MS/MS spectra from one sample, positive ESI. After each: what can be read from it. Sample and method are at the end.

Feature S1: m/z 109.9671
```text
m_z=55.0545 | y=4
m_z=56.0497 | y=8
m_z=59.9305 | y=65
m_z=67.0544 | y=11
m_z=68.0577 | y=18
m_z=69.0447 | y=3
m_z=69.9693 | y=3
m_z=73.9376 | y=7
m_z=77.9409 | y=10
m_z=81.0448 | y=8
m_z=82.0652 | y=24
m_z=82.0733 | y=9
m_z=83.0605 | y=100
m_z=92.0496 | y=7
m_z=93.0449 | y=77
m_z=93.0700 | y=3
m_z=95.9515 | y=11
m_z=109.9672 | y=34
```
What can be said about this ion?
Mass differences fit CH4O to 77.9409. No confident formula. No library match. Observed at 1.7 min.

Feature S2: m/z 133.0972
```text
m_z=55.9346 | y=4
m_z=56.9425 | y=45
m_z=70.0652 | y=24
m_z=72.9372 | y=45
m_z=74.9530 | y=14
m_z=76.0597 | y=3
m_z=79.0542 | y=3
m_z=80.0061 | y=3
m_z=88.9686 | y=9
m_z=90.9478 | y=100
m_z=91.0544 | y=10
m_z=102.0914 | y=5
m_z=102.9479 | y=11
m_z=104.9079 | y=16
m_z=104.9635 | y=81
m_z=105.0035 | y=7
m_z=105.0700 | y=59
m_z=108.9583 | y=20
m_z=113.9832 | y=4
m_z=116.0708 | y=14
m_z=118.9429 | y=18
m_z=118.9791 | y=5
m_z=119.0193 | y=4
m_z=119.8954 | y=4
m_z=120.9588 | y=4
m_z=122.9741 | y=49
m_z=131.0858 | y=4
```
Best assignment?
Mass differences fit NH3 to 116.0708. Low-mass fragments fit 116.0708 C5H10NO2+, 102.0914 C5H12NO+, 70.0652 C4H8N+. Possible markers: 70.0652 (proline immonium). No confident formula. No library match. Observed at 1.7 min.

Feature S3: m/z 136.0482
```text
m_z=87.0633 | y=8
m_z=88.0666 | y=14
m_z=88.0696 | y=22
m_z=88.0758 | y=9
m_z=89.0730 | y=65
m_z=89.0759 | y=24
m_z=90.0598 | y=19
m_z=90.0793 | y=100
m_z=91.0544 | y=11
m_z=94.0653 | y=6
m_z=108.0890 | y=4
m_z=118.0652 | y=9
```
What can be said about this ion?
No confident formula. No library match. Observed at 1.8 min.

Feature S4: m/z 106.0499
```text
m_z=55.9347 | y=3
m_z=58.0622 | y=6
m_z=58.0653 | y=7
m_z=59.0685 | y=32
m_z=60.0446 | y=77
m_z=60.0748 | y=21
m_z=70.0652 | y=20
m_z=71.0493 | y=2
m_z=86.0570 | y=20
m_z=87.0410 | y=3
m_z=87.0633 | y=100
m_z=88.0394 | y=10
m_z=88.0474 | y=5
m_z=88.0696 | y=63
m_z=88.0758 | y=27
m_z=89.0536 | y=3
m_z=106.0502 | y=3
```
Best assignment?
Ion C3H8NO3+, likely [M+H]+ of C3H7NO3; structure open. Much of the strong signal is not assigned to this ion. Observed at 1.9 min.

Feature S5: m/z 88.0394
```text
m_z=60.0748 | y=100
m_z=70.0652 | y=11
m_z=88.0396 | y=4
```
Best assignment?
Composition C3H6NO2+; not identified further. Observed at 2.0 min.

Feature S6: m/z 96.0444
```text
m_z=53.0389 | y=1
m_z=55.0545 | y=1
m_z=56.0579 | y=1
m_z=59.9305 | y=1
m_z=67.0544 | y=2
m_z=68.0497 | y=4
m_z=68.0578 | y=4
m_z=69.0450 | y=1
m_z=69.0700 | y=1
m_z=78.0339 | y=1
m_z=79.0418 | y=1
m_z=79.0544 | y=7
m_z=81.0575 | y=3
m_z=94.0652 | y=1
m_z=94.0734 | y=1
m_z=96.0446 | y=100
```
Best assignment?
Tentative composition C5H6NO+. May be an in-source fragment. Observed at 2.8 min.

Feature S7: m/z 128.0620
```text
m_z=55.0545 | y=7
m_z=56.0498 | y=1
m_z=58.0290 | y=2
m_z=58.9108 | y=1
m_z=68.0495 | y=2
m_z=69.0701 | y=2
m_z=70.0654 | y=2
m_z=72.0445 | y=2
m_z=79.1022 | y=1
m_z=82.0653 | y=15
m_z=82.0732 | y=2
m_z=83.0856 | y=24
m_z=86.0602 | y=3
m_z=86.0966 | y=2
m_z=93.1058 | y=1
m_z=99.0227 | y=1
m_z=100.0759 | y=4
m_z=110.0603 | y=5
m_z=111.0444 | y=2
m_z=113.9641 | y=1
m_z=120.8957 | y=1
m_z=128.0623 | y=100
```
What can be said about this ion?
No confident formula. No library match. Observed at 2.9 min.

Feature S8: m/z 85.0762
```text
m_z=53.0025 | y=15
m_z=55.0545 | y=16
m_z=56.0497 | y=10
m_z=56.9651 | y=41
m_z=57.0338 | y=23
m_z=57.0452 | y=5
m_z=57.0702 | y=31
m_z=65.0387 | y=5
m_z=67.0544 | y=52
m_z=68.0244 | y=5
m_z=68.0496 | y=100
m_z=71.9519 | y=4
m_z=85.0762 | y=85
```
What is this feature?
Ion C4H9N2+, likely [M+H]+ of C4H8N2; structure open. Observed at 3.8 min.

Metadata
MS platform: Q Exactive HF
Method: LC-HRMS Q Exactive HF, positive mode
Setting: river, Luxembourg monitoring
Material: river surface water
Extract: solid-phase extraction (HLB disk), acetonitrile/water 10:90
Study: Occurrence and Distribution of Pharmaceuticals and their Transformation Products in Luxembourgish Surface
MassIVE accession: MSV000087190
